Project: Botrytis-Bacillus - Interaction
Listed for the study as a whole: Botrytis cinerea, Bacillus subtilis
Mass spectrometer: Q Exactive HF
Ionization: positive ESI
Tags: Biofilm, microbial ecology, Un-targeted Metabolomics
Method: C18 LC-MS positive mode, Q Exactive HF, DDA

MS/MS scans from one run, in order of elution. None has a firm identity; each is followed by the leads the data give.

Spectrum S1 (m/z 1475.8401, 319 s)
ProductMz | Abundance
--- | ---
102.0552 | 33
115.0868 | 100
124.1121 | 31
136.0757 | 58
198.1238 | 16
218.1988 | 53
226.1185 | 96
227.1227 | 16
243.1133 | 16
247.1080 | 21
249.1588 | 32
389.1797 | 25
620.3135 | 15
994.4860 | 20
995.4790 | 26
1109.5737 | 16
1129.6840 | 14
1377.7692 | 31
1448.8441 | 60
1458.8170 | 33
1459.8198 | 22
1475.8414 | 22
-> C74H115N12O19+; most likely C74H114N12O19 as [M+H]+. No structure assigned. Likely class: Peptidomimetics.
Candidates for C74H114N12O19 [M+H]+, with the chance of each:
  SNA-60-367-18, CCCCCCCCCCCCCCCC(=O)NC(CCC(=O)O)C(=O)NC(CCCN)C(=O)NC1Cc2ccc(cc2)OC(=O)C(C(C)CC)N=C(O)C(Cc2ccc(O)cc2)N=C(O)C(CCC(N)=O)N=C(O)C2CCCN2C(=O)C(C(C)C)N=C(O)C(CCC(=O)O)N=C(O)C(C(C)O)N=C1O: 0.10
  SNA-60-367-17, CCC(C)C1N=C(O)C(Cc2ccc(O)cc2)N=C(O)C(CCC(N)=O)N=C(O)C2CCCN2C(=O)C(C(C)C)N=C(O)C(CCC(=O)O)N=C(O)C(C(C)O)N=C(O)C(NC(=O)C(CCCN)NC(=O)C(CCC(=O)O)NC(=O)CCCCCCCCCCCCC(C)C)Cc2ccc(cc2)OC1=O: 0.06
  none of these: 0.84
Peak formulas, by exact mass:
  102.0552: C4H8NO2+
  115.0868: C5H11N2O+
  124.1121: C8H14N+
  136.0757: C8H10NO+
  198.1238: C9H16N3O2+
  226.1185: C10H16N3O3+
  243.1133: C14H15N2O2+
  247.1080: C13H15N2O3+
  249.1588: C12H19N5O+•
  1458.8170: C74H112N11O19+ (NH3 lost)
  1459.8198: C74H113N11O19+•
  1475.8414: C74H115N12O19+ precursor

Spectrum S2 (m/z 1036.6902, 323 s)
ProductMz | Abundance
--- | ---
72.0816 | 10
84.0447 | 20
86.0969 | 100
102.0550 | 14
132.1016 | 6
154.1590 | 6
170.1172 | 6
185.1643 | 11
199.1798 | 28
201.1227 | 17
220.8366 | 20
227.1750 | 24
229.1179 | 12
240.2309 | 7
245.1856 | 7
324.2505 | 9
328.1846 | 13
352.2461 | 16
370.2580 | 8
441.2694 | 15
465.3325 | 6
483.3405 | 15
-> C53H94N7O13+; most likely C53H93N7O13 as [M+H]+. No structure assigned. Likely class: Peptidomimetics.
Candidates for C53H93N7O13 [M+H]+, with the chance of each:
  Surfactin C, CC(C)CCCCCCCCCC1CC(O)=NC(CCC(=O)O)C(O)=NC(CC(C)C)C(O)=NC(CC(C)C)C(O)=NC(C(C)C)C(O)=NC(CC(=O)O)C(O)=NC(CC(C)C)C(O)=NC(CC(C)C)C(=O)O1: 0.30
  CCCCCCCCCCCCC1CC(=O)NC(CCC(=O)O)C(=O)NC(CC(C)C)C(=O)NC(CC(C)C)C(=O)NC(C(C)C)C(=O)NC(CC(=O)O)C(=O)NC(CC(C)C)C(=O)NC(CC(C)C)C(=O)O1: 0.15
  CC(C)CCCCCCCCCCC1OC(=O)C(CC(C)C)NC(=O)C(CC(C)C)NC(=O)C(CC(=O)O)NC(=O)C(C(C)C)NC(=O)C(CC(C)C)NC(=O)C(CC(C)C)NC(=O)C(CCC(=O)O)NC1=O: 0.07
  CCC(C)CCCCCCCCC1CC(O)=NC(CCC(=O)O)C(O)=NC(CC(C)C)C(O)=NC(CC(C)C)C(O)=NC(C(C)C)C(O)=NC(CC(=O)O)C(O)=NC(CC(C)C)C(O)=NC(CC(C)C)C(=O)O1: 0.06
  CCC(C)CCCCCCCCC1CC(=O)NC(CCC(=O)O)C(=O)NC(CC(C)C)C(=O)NC(CC(C)C)C(=O)NC(C(C)C)C(=O)NC(CC(=O)O)C(=O)NC(CC(C)C)C(=O)NC(C(C)CC)C(=O)O1: 0.05
  none of these: 0.37
Peak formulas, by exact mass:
  72.0816: C4H10N+
  84.0447: C4H6NO+
  86.0969: C5H12N+
  102.0550: C4H8NO2+
  132.1016: C6H14NO2+
  154.1590: C10H20N+
  170.1172: C9H16NO2+
  185.1643: C10H21N2O+
  227.1750: C12H23N2O2+
  229.1179: C10H17N2O4+
  245.1856: C12H25N2O3+
  441.2694: C20H41O10+
  483.3405: C21H47N4O8+

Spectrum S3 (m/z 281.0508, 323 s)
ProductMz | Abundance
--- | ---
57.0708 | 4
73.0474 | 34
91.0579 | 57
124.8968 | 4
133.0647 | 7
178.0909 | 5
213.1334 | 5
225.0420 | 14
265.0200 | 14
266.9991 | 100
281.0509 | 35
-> Reads as siloxane background ion.

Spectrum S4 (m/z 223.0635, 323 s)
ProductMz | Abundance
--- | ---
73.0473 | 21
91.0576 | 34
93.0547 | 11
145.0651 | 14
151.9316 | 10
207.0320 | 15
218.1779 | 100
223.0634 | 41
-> Reads as metal adduct ion. This scan alone may not settle the call.

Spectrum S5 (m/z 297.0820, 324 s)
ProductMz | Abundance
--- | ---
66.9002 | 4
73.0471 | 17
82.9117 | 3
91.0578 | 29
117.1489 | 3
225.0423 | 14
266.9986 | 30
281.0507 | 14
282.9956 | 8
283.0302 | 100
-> Reads as iron adduct ion (FeC10H25O4S+).

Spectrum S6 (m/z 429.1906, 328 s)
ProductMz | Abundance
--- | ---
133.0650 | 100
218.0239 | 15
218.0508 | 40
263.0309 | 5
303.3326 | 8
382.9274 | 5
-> Best ion formula, uncertain: C24H29O7+. This scan alone may not settle the call.
Peak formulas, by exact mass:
  133.0650: C9H9O+

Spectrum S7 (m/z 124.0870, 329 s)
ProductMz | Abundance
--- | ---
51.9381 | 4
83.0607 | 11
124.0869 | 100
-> Ion formula C6H10N3+; adduct and structure open. This scan alone may not settle the call.
Peak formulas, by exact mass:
  83.0607: C4H7N2+ (C2H3N lost)
  124.0869: C6H10N3+ precursor

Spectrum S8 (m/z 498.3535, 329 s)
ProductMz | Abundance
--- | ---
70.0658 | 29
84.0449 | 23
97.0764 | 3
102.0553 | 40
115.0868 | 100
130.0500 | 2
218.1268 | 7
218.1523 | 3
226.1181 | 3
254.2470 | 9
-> Best ion formula, uncertain: C26H48N3O6+.
Peak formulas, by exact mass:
  70.0658: C4H8N+
  84.0449: C4H6NO+
  102.0553: C4H8NO2+
  115.0868: C5H11N2O+

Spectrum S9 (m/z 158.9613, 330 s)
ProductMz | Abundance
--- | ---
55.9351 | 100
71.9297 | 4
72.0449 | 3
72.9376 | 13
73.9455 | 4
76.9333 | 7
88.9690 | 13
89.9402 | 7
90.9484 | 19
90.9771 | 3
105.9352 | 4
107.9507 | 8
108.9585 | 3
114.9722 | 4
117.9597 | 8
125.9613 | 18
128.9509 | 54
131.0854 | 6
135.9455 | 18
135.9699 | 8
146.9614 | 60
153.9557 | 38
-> Reads as inorganic or metal-containing ion.

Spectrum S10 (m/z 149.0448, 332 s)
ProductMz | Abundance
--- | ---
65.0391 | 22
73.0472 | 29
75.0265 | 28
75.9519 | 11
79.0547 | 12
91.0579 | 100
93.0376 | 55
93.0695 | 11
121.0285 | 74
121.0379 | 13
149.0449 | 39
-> Small ions: 79.0547 C6H7+.

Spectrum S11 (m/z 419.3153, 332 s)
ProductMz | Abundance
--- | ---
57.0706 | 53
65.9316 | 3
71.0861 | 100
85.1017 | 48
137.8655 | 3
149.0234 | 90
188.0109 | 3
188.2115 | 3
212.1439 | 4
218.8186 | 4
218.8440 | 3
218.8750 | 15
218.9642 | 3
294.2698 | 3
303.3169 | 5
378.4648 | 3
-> C26H43O4+; most likely C26H42O4 as [M+H]+. No structure assigned. Likely class: Benzene and substituted derivatives.
Candidates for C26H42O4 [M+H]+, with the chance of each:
  Diisononyl phthalate, CC(C)CCCCCCOC(=O)c1ccccc1C(=O)OCCCCCCC(C)C: 0.30
  Bis(3,5,5-trimethylhexyl) phthalate, CC(CCOC(=O)c1ccccc1C(=O)OCCC(C)CC(C)(C)C)CC(C)(C)C: 0.05
  bis(2,4-dimethylheptyl) benzene-1,2-dicarboxylate, CCCC(C)CC(C)COC(=O)c1ccccc1C(=O)OCC(C)CC(C)CCC: 0.03
  none of these: 0.62
Peak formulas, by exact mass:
  57.0706: C4H9+
  71.0861: C5H11+
  85.1017: C6H13+
  149.0234: C8H5O3+

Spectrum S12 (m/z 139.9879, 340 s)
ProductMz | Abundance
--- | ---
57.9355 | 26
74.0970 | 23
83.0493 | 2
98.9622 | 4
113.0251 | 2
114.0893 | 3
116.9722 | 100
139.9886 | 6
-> Reads as inorganic or metal-containing ion. This scan alone may not settle the call.

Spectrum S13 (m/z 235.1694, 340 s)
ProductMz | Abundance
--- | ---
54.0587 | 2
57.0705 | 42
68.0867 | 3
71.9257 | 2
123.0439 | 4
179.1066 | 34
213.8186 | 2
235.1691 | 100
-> [M+H]+ of C15H22O2, probably 3,5-Ditert-butyl-4-hydroxybenzaldehyde, CC(C)(C)c1cc(C=O)cc(C(C)(C)C)c1O.
Candidates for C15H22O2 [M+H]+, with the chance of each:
  3,5-Ditert-butyl-4-hydroxybenzaldehyde, CC(C)(C)c1cc(C=O)cc(C(C)(C)C)c1O: 0.88
  3,5-Di-tert-butylsalicylaldehyde, CC(C)(C)c1cc(C=O)c(O)c(C(C)(C)C)c1: 0.06
  none of these: 0.06
Peak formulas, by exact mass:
  57.0705: C4H9+
  123.0439: C7H7O2+
  179.1066: C11H15O2+ (C4H8 lost)
  235.1691: C15H23O2+ precursor

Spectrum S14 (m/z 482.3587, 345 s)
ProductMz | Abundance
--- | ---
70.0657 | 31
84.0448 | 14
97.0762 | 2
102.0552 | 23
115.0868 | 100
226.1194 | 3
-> Best ion formula, uncertain: C26H48N3O5+. Likely class: Carboxylic acids and derivatives.
Peak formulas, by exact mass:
  70.0657: C4H8N+
  84.0448: C4H6NO+
  102.0552: C4H8NO2+
  115.0868: C5H11N2O+

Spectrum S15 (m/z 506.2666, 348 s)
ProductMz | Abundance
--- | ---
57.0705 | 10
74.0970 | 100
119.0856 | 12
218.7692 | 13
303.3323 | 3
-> Formula candidates: C27H41NO6P+ (68% of fragment height). Top candidate: [M+H]+ of C27H40NO6P. If C27H41NO6P+: fragments: 119.0856 C9H11+, 74.0970 C4H12N+, 57.0705 C4H9+.

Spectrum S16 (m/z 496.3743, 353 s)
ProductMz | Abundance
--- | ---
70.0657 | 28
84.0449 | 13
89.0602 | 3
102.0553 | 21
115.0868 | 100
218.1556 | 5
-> Best ion formula, uncertain: C27H50N3O5+.
Peak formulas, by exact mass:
  70.0657: C4H8N+
  84.0449: C4H6NO+
  102.0553: C4H8NO2+
  115.0868: C5H11N2O+

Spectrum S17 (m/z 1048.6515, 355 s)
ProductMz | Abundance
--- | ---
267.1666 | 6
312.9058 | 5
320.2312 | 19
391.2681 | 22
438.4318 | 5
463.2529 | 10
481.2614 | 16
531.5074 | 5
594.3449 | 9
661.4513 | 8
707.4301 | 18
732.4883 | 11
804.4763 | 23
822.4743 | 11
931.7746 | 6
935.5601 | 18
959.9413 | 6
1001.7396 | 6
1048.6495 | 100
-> [M+Na]+ of C51H91N7O14; a weak lead is CC(C)CCCCCCCC(O)CC(=O)NC(CCC(=O)O)C(=O)NC(CC(C)C)C(=O)NC(CC(C)C)C(=O)NC(C(=O)NC(CC(=O)O)C(=O)NC(CC(C)C)C(=O)NC(CC(C)C)C(=O)O)C(C)C or something close to it.
Candidates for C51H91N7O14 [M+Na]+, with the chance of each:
  CC(C)CCCCCCCC(O)CC(=O)NC(CCC(=O)O)C(=O)NC(CC(C)C)C(=O)NC(CC(C)C)C(=O)NC(C(=O)NC(CC(=O)O)C(=O)NC(CC(C)C)C(=O)NC(CC(C)C)C(=O)O)C(C)C: 0.53
  none of these: 0.47
Peak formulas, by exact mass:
  267.1666: C9H23N4O5+
  320.2312: C16H31N3NaO2+
  438.4318: C28H56NO2+
  1048.6495: C51H91N7NaO14+ precursor

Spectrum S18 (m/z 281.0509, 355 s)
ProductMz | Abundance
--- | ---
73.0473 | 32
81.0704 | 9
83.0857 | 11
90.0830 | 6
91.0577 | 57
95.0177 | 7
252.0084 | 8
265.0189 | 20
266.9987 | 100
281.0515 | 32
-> Reads as siloxane background ion.

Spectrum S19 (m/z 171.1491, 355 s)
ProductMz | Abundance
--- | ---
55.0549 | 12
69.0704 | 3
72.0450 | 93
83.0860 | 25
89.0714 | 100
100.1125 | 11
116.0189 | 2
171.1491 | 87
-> C9H19N2O+; most likely C9H18N2O as [M+H]+. No structure assigned.
Candidates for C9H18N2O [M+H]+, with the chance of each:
  3-Cyclohexyl-1,1-dimethylurea, CN(C)C(=O)NC1CCCCC1: 0.28
  none of these: 0.72
Peak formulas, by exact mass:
  55.0549: C4H7+
  72.0450: C3H6NO+ (C6H13N lost)
  83.0860: C6H11+ (C3H8N2O lost)
  89.0714: C3H9N2O+ (C6H10 lost)
  100.1125: C6H14N+ (C3H5NO lost)
  171.1491: C9H19N2O+ precursor

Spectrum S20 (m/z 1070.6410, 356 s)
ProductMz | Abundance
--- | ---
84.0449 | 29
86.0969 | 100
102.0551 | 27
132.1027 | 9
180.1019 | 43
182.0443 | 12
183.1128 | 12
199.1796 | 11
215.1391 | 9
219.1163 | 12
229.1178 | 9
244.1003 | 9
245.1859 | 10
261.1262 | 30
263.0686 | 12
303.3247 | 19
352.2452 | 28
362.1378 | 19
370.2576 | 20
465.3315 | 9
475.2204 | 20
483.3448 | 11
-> C52H92N7O14S+; most likely C52H91N7O14S as [M+H]+. No structure assigned.
Peak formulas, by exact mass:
  84.0449: C4H6NO+
  86.0969: C5H12N+
  102.0551: C4H8NO2+
  132.1027: C6H14NO2+
  180.1019: C10H14NO2+
  182.0443: C8H8NO4+
  183.1128: C9H15N2O2+
  215.1391: C10H19N2O3+
  229.1178: C10H17N2O4+
  245.1859: C12H25N2O3+
  263.0686: C13H7N6O+
  303.3247: C15H39N6+

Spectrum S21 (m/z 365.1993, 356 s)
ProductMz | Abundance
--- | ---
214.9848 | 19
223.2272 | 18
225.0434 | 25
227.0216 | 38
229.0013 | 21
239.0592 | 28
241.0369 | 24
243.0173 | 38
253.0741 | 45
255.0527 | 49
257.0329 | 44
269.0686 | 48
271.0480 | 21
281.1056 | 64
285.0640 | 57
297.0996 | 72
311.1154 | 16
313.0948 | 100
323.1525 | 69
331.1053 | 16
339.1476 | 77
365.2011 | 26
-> Reads as iron adduct ion (FeC16H37O5+).

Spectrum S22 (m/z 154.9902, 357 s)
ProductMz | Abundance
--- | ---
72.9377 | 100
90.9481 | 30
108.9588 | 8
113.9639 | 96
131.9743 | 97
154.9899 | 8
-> Reads as inorganic or metal-containing ion.
